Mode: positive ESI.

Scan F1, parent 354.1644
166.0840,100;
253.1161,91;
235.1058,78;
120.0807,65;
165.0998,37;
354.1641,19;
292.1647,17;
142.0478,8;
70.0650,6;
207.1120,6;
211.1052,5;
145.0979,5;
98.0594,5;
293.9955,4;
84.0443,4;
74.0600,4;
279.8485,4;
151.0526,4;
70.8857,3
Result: Ion C16H24N3O6+, likely [M+H]+ of C16H23N3O6; structure open. Retention time: 1.8 min.
Chance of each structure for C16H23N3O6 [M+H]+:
17% Thr-Ser-Phe, CC(O)C(N)C(=O)NC(CO)C(=O)NC(Cc1ccccc1)C(=O)O
83% none of these
Fragment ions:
70.0650 = C4H8N+
74.0600 = C3H8NO+
84.0443 = C4H6NO+
98.0594 = C5H8NO+
120.0807 = C8H10N+
145.0979 = C6H13N2O2+
207.1120 = C11H15N2O2+
292.1647 = C15H22N3O3+ loss of CH2O3
354.1641 = precursor

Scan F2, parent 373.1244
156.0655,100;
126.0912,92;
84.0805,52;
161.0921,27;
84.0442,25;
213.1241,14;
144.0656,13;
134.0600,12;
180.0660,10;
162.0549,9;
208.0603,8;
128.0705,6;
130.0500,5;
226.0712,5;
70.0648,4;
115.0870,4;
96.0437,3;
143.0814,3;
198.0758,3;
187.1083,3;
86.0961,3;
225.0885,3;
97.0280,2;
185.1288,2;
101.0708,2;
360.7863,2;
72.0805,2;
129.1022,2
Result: Ion formula probably C15H21N2O9+. Retention time: 1.8 min.
Fragment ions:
70.0648 = C4H8N+
84.0442 = C4H6NO+
84.0805 = C5H10N+
126.0912 = C7H12NO+
128.0705 = C6H10NO2+
130.0500 = C5H8NO3+
134.0600 = C8H8NO+
144.0656 = C6H10NO3+
156.0655 = C7H10NO3+
161.0921 = C6H13N2O3+
162.0549 = C9H8NO2+
180.0660 = C9H10NO3+
208.0603 = C10H10NO4+
213.1241 = C10H17N2O3+
226.0712 = C10H12NO5+

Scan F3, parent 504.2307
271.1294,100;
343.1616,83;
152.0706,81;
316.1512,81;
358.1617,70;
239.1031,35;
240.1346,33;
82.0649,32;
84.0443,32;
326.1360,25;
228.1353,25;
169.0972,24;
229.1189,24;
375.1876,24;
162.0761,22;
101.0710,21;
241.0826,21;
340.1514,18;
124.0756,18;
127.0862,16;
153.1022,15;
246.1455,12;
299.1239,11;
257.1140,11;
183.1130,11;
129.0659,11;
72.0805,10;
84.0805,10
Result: Ion formula probably C20H34N5O10+. The call may need more than this one scan. Retention time: 1.8 min.
Fragment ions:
72.0805 = C4H10N+
82.0649 = C5H8N+
84.0443 = C4H6NO+
84.0805 = C5H10N+
101.0710 = C4H9N2O+
124.0756 = C7H10NO+
127.0862 = C6H11N2O+
129.0659 = C5H9N2O2+
152.0706 = C8H10NO2+
153.1022 = C8H13N2O+
162.0761 = C6H12NO4+
169.0972 = C8H13N2O2+
183.1130 = C9H15N2O2+
229.1189 = C10H17N2O4+
239.1031 = C11H15N2O4+
240.1346 = C11H18N3O3+
241.0826 = C10H13N2O5+
246.1455 = C10H20N3O4+
271.1294 = C12H19N2O5+
299.1239 = C13H19N2O6+
343.1616 = C14H23N4O6+
375.1876 = C15H27N4O7+

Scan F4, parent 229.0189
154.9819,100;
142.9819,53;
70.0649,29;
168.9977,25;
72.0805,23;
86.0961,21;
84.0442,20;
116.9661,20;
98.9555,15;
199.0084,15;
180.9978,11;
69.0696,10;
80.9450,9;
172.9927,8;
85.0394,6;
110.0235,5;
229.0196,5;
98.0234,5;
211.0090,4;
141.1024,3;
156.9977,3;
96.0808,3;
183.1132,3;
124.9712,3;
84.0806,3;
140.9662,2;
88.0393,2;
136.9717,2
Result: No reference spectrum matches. No formula scored well. Losses from the precursor: CH2O to 199.0084, C2H4O2 to 168.9977. Retention time: 1.9 min.

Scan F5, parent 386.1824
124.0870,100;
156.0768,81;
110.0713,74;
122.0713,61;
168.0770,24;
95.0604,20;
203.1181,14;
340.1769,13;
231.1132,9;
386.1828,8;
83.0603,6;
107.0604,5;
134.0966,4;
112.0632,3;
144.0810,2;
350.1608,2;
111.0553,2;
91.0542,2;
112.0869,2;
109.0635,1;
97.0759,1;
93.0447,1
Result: Ion formula probably C19H24N5O4+. Retention time: 1.9 min.
Fragment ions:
83.0603 = C4H7N2+
95.0604 = C5H7N2+
107.0604 = C6H7N2+
110.0713 = C5H8N3+
122.0713 = C6H8N3+
124.0870 = C6H10N3+
134.0966 = C9H12N+
156.0768 = C6H10N3O2+
168.0770 = C7H10N3O2+
203.1181 = C12H15N2O+
231.1132 = C13H15N2O2+
340.1769 = C18H22N5O2+ loss of CH2O2
386.1828 = precursor

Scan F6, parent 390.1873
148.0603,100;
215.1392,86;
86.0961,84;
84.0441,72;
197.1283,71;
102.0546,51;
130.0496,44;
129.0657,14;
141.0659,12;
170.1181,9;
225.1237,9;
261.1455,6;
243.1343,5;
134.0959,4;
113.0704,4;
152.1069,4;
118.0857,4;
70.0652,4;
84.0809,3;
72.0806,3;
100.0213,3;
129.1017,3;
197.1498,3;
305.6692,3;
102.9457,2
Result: Tentatively Glu-Leu-Glu, CC(C)CC(NC(=O)C(N)CCC(=O)O)C(=O)NC(CCC(=O)O)C(=O)O or a related isomer (C16H27N3O8, [M+H]+). Retention time: 1.9 min.
Chance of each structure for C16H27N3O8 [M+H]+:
63% Glu-Leu-Glu, CC(C)CC(NC(=O)C(N)CCC(=O)O)C(=O)NC(CCC(=O)O)C(=O)O
4% Glu-Ile-Glu, CCC(C)C(NC(=O)C(N)CCC(=O)O)C(=O)NC(CCC(=O)O)C(=O)O
33% none of these
Fragment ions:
84.0441 = C4H6NO+
86.0961 = C5H12N+
102.0546 = C4H8NO2+
113.0704 = C5H9N2O+
129.0657 = C5H9N2O2+
130.0496 = C5H8NO3+
134.0959 = C9H12N+
141.0659 = C6H9N2O2+
148.0603 = C5H10NO4+
170.1181 = C9H16NO2+
197.1283 = C10H17N2O2+
215.1392 = C10H19N2O3+
225.1237 = C11H17N2O3+
243.1343 = C11H19N2O4+

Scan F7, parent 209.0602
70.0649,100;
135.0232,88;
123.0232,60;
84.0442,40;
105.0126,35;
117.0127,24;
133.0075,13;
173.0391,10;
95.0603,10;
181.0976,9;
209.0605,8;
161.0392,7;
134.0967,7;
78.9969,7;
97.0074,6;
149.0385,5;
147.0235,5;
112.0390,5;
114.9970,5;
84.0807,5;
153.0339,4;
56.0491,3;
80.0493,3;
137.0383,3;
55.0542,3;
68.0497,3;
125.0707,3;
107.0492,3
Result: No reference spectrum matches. No formula scored well. Losses from the precursor: 2 H2O to 173.0391. Small ions: 134.0967 C9H12N+, 95.0603 C5H7N2+, 84.0442 C4H6NO+, 70.0649 C4H8N+. Possible markers: 84.0442 (glutamate or glutamine fragment), 70.0649 (proline immonium). Retention time: 1.9 min.

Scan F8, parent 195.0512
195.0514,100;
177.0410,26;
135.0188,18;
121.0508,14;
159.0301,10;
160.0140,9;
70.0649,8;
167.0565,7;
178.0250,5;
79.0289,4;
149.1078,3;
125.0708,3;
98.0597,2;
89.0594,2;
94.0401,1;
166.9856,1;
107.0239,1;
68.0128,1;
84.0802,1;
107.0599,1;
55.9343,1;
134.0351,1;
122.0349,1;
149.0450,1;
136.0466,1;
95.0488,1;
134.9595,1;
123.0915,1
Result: [M+H]+ of C7H6N4O3; best candidate, uncertain: Nc1nc2[nH]cc(C(=O)O)c2c(=O)[nH]1. Retention time: 1.9 min.
Chance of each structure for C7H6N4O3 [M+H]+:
60% Nc1nc2[nH]cc(C(=O)O)c2c(=O)[nH]1
5% Nc1nc2c(C(=O)O)c[nH]c2c(=O)[nH]1
35% none of these
Fragment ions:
68.0128 = C3H2NO+
79.0289 = C4H3N2+
94.0401 = C4H4N3+
107.0239 = C5H3N2O+ loss of C2H4N2O2
107.0599 = C6H7N2+ loss of CN2O3
121.0508 = C5H5N4+ loss of C2H2O3
167.0565 = C6H7N4O2+ loss of CO
177.0410 = C7H5N4O2+ loss of H2O
178.0250 = C7H4N3O3+ loss of NH3
195.0514 = precursor

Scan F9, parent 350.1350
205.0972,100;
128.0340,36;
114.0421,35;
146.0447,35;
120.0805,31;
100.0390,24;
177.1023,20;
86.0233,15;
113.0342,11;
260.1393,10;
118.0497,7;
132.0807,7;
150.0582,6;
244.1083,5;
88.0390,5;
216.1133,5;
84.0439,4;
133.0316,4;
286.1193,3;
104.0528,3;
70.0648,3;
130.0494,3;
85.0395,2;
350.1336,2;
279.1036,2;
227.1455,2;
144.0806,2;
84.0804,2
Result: Ion C16H20N3O6+, likely [M+H]+ of C16H19N3O6; structure open. Likely class: Carboxylic acids and derivatives. Retention time: 1.9 min.
Fragment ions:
86.0233 = C3H4NO2+
88.0390 = C3H6NO2+
100.0390 = C4H6NO2+
113.0342 = C4H5N2O2+
118.0497 = C4H8NO3+
120.0805 = C8H10N+
128.0340 = C5H6NO3+
132.0807 = C9H10N+
146.0447 = C5H8NO4+
177.1023 = C10H13N2O+
205.0972 = C11H13N2O2+
216.1133 = C12H14N3O+
244.1083 = C13H14N3O2+
260.1393 = C14H18N3O2+ loss of C2H2O4
350.1336 = precursor

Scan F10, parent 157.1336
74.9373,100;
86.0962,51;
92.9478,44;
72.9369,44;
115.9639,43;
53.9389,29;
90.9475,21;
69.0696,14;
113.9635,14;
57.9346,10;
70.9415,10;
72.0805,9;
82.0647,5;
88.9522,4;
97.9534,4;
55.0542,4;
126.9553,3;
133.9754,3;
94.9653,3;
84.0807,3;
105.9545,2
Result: The ion is C8H17N2O+. This scan alone may not settle the call. Some main peaks are unassigned, so the spectrum may be mixed. Retention time: 1.9 min.

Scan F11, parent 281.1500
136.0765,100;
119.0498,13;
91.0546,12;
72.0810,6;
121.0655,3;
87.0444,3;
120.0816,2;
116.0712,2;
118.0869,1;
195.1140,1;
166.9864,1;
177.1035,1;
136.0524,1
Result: Tentatively Val-Tyr, CC(C)C(N)C(=O)NC(Cc1ccc(O)cc1)C(=O)O or a related isomer (C14H20N2O4, [M+H]+). Likely class: Carboxylic acids and derivatives. This scan alone may not settle the call. Retention time: 2.0 min.
Chance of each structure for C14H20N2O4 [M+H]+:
52% Val-Tyr, CC(C)C(N)C(=O)NC(Cc1ccc(O)cc1)C(=O)O
3% CCCC(N)C(=O)NC(Cc1ccc(O)cc1)C(=O)O
45% none of these
Fragment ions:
72.0810 = C4H10N+
91.0546 = C7H7+
119.0498 = C8H7O+
136.0765 = C8H10NO+

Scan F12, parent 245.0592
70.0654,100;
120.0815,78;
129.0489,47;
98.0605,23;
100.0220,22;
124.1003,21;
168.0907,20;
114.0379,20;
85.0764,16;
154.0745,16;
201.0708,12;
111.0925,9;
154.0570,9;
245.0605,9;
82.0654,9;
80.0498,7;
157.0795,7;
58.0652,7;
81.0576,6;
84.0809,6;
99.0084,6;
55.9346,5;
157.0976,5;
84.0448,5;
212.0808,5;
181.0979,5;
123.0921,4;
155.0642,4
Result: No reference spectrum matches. No formula scored well. Small ions: 157.0976 C7H13N2O2+, 98.0605 C5H8NO+, 85.0764 C4H9N2+, 84.0809 C5H10N+, 84.0448 C4H6NO+, 82.0654 C5H8N+, 80.0498 C5H6N+, 70.0654 C4H8N+, 58.0652 C3H8N+. Possible markers: 70.0654 (proline immonium). Retention time: 2.0 min.

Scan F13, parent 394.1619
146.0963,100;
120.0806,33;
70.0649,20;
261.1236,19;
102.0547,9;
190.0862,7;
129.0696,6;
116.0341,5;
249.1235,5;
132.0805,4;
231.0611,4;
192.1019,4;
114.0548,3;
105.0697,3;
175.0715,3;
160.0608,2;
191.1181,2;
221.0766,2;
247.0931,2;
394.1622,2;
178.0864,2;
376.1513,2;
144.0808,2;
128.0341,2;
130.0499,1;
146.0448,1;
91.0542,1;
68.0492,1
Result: Ion formula probably C18H24N3O7+. Retention time: 2.0 min.
Fragment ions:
70.0649 = C4H8N+
102.0547 = C4H8NO2+
116.0341 = C4H6NO3+
120.0806 = C8H10N+
129.0696 = C10H9+
132.0805 = C9H10N+
146.0963 = C10H12N+
190.0862 = C11H12NO2+
249.1235 = C13H17N2O3+
261.1236 = C14H17N2O3+
394.1622 = precursor

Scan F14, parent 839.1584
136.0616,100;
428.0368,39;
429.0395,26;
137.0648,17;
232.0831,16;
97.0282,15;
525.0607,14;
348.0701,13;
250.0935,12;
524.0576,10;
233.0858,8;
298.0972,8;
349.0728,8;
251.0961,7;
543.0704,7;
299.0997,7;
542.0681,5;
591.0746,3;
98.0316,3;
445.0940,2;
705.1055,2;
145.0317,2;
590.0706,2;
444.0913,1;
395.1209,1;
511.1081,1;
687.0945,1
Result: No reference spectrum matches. No formula scored well. Small ions: 136.0616 C5H6N5+, 97.0282 C5H5O2+. Possible markers: 136.0616 (protonated adenine). Retention time: 2.0 min.

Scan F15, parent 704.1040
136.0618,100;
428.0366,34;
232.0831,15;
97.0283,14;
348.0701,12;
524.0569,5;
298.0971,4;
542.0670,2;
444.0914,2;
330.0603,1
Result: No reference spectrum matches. No formula scored well. Small ions: 136.0618 C5H6N5+, 97.0283 C5H5O2+. Possible markers: 136.0618 (protonated adenine). Retention time: 2.0 min.

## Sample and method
Sample origin: Amycolatopsis japonicum
Instrument: Orbitrap ID-X
Preparation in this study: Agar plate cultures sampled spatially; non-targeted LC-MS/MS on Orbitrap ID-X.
Setting: agar plate
Data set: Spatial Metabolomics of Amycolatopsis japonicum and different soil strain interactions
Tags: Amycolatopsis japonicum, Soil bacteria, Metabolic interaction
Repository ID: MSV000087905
